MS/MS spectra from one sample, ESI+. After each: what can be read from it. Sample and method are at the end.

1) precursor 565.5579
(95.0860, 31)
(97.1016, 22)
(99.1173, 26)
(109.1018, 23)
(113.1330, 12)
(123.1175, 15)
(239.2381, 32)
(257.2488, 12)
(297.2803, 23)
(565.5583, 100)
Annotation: Candidate ion formulas, none certain: C37H73O3+ (score 0.81, explains 85%). If right, neutral C37H72O3, [M+H]+. If C37H73O3+: peaks explained: 297.2803 C19H37O2+, 257.2488 C16H33O2+, 239.2381 C16H31O+, 123.1175 C9H15+, 113.1330 C8H17+, 109.1018 C8H13+, 99.1173 C7H15+, 97.1016 C7H13+, 95.0860 C7H11+. Observed at 1522 s.

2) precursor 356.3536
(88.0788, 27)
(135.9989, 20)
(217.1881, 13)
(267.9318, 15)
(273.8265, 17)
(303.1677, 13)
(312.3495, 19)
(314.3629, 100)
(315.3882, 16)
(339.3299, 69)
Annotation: Ion formula probably C22H46NO2+. Some main peaks are unassigned, so the spectrum may be mixed. Observed at 1524 s.

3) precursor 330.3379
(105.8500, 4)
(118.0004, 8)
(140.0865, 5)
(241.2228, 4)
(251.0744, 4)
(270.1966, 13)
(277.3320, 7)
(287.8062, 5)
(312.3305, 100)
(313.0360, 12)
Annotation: Ion formula probably C20H44NO2+. Observed at 1525 s.

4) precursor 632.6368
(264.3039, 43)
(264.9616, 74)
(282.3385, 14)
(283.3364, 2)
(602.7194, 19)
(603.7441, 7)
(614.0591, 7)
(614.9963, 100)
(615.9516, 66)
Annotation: Ion formula C42H82NO2+; adduct and structure open. This scan alone may not settle the call. Some main peaks are unassigned, so the spectrum may be mixed. Observed at 1527 s.

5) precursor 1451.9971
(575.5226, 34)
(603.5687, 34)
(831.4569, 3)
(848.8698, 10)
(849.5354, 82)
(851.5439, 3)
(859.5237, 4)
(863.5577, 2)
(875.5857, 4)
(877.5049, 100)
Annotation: Ion formula probably C79H146NaO17P2+. This scan alone may not settle the call. Some main peaks are unassigned, so the spectrum may be mixed. Observed at 1529 s.

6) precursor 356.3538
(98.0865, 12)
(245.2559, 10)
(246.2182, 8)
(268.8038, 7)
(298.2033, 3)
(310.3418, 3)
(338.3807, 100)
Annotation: Ion formula probably C22H46NO2+. Some main peaks are unassigned, so the spectrum may be mixed. Observed at 1533 s.

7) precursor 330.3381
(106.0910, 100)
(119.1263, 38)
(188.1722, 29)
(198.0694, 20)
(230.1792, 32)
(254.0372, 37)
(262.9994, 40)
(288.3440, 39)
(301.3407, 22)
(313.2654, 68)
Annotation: Ion formula probably C20H44NO2+. This scan alone may not settle the call. Some main peaks are unassigned, so the spectrum may be mixed. Observed at 1533 s.

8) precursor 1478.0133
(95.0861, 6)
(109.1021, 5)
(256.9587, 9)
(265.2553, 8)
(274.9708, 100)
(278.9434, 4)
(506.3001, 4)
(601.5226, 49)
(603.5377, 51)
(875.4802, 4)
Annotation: Tentatively the lipid CL 72:5 (C81H148O17P2, [M+Na]+). Some main peaks are unassigned, so the spectrum may be mixed. Observed at 1535 s.

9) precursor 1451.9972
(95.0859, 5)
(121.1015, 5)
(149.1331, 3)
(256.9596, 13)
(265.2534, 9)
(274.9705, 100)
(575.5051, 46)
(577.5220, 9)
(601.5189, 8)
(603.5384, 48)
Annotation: Likely formula C79H146O17P2 ([M+Na]+, ion C79H146NaO17P2+). Observed at 1538 s.
Peak assignments: 95.0859 C7H11+ | 121.1015 C9H13+ | 256.9596 C3H8NaO8P2+ | 265.2534 C18H33O+ | 274.9705 C3H10NaO9P2+

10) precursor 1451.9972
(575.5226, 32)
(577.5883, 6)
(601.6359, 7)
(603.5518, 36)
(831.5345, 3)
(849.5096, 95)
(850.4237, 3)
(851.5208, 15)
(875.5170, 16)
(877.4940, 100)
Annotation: Ion formula probably C79H146NaO17P2+. This scan alone may not settle the call. Some main peaks are unassigned, so the spectrum may be mixed. Observed at 1539 s.

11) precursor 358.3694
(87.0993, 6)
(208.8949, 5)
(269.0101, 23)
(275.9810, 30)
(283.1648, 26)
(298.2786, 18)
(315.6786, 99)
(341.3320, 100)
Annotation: Ion formula C22H48NO2+; adduct and structure open. Observed at 1540 s.

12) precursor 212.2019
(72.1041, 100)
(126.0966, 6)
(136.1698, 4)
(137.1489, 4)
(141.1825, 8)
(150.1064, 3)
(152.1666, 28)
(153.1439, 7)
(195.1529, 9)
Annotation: Ion formula probably C13H26NO+. This scan alone may not settle the call. Some main peaks are unassigned, so the spectrum may be mixed. Observed at 1546 s.

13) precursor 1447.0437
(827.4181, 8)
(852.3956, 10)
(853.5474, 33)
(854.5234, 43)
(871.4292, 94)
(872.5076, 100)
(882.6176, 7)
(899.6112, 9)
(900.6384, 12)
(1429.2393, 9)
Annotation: Ion formula probably C79H150NO17P2+. This scan alone may not settle the call. Some main peaks are unassigned, so the spectrum may be mixed. Observed at 1548 s.

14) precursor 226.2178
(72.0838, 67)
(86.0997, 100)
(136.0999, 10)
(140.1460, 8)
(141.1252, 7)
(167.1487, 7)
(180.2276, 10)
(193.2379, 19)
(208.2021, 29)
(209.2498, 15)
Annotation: Ion formula probably C14H28NO+. This scan alone may not settle the call. Some main peaks are unassigned, so the spectrum may be mixed. Observed at 1548 s.

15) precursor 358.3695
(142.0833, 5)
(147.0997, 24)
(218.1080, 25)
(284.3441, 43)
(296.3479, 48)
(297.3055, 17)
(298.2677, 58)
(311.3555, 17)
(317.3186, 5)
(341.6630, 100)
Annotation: Ion formula probably C22H48NO2+. Some main peaks are unassigned, so the spectrum may be mixed. Observed at 1550 s.

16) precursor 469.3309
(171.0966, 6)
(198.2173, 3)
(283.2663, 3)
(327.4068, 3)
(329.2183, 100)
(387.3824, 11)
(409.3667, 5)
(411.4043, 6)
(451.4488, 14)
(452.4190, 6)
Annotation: Ion formula probably C26H41N6O2+. This scan alone may not settle the call. Observed at 1550 s.

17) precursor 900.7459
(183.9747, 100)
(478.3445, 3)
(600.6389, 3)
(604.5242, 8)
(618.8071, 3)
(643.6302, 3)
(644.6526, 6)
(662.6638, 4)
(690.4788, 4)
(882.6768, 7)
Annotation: Ion formula probably C52H103NO8P+. This scan alone may not settle the call. Some main peaks are unassigned, so the spectrum may be mixed. Observed at 1551 s.

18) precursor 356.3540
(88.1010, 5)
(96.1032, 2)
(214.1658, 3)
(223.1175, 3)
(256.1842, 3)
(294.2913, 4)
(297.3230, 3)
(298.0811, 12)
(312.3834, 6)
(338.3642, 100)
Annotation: Ion formula C22H46NO2+; adduct and structure open. This scan alone may not settle the call. Some main peaks are unassigned, so the spectrum may be mixed. Observed at 1552 s.

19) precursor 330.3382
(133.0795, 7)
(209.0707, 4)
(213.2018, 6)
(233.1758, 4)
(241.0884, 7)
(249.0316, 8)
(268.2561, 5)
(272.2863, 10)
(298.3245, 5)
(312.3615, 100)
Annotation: Ion formula C20H44NO2+; adduct and structure open. This scan alone may not settle the call. Some main peaks are unassigned, so the spectrum may be mixed. Observed at 1552 s.

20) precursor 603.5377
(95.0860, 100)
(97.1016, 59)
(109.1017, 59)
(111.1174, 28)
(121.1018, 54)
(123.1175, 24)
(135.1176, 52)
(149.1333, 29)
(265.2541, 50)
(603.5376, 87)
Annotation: Likely formula C39H72O5 ([M+H-H2O]+, ion C39H71O4+). Observed at 1553 s.
Peak assignments: 95.0860 C7H11+ | 97.1016 C7H13+ | 109.1017 C8H13+ | 111.1174 C8H15+ | 121.1018 C9H13+ | 123.1175 C9H15+ | 135.1176 C10H15+ | 149.1333 C11H17+ | 265.2541 C18H33O+ | 603.5376 C39H71O4+ precursor

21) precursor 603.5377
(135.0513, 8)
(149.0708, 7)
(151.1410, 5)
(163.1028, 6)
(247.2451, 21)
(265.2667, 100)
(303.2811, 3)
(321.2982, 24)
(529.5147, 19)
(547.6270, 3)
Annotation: Ion formula probably C39H71O4+. This scan alone may not settle the call. Some main peaks are unassigned, so the spectrum may be mixed. Observed at 1553 s.

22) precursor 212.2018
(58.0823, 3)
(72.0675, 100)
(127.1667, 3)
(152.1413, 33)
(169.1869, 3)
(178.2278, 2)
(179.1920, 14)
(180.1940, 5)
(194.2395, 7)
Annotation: Ion formula probably C13H26NO+. This scan alone may not settle the call. Some main peaks are unassigned, so the spectrum may be mixed. Observed at 1557 s.

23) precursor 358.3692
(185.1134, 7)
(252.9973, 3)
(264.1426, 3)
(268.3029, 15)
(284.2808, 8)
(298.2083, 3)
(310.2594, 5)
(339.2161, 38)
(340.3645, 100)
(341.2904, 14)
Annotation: Ion formula probably C22H48NO2+. This scan alone may not settle the call. Some main peaks are unassigned, so the spectrum may be mixed. Observed at 1560 s.

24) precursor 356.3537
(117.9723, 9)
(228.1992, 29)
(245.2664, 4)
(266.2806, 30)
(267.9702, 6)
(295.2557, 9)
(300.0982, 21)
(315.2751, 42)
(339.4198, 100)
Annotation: Ion formula probably C22H46NO2+. Some main peaks are unassigned, so the spectrum may be mixed. Observed at 1561 s.

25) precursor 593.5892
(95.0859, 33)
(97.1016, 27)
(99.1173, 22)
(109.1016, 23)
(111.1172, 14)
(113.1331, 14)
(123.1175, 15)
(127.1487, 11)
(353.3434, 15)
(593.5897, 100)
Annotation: Ion formula probably C39H77O3+. Another ion of the same compound would help confirm this. Observed at 1562 s.
Peak assignments: 95.0859 C7H11+ | 97.1016 C7H13+ | 99.1173 C7H15+ | 109.1016 C8H13+ | 111.1172 C8H15+ | 113.1331 C8H17+ | 123.1175 C9H15+ | 127.1487 C9H19+ | 353.3434 C23H45O2+ | 593.5897 C39H77O3+ precursor

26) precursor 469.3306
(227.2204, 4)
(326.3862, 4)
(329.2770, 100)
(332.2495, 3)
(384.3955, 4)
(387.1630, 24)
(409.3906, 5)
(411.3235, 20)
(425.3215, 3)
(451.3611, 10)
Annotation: Ion formula probably C28H46NaO4+. This scan alone may not settle the call. Some main peaks are unassigned, so the spectrum may be mixed. Observed at 1567 s.

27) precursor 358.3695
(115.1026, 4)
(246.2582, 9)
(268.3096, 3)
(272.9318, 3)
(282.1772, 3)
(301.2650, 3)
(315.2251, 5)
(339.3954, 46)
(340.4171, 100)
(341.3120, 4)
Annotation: Ion formula probably C22H48NO2+. Some main peaks are unassigned, so the spectrum may be mixed. Observed at 1568 s.

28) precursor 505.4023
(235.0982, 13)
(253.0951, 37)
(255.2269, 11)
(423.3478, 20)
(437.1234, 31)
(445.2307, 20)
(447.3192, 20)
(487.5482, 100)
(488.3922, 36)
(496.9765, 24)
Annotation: Ion formula probably C30H53N2O4+. This scan alone may not settle the call. Some main peaks are unassigned, so the spectrum may be mixed. Observed at 1570 s.

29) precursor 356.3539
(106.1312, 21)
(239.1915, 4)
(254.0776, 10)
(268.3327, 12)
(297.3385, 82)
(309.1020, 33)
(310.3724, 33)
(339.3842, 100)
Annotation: Ion formula probably C22H46NO2+. Some main peaks are unassigned, so the spectrum may be mixed. Observed at 1571 s.

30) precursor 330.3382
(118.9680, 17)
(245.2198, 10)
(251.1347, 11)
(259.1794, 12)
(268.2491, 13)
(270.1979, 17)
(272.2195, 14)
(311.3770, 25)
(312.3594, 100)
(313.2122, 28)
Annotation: Ion formula C20H44NO2+; adduct and structure open. This scan alone may not settle the call. Some main peaks are unassigned, so the spectrum may be mixed. Observed at 1571 s.

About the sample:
Organism or sample type: Homo sapiens
Instrument: LTQ Orbitrap Velos
Material: cells
Time: 48 h
Treatment: viral protein orf10 plasmid
Strain: HEK293T
Dataset: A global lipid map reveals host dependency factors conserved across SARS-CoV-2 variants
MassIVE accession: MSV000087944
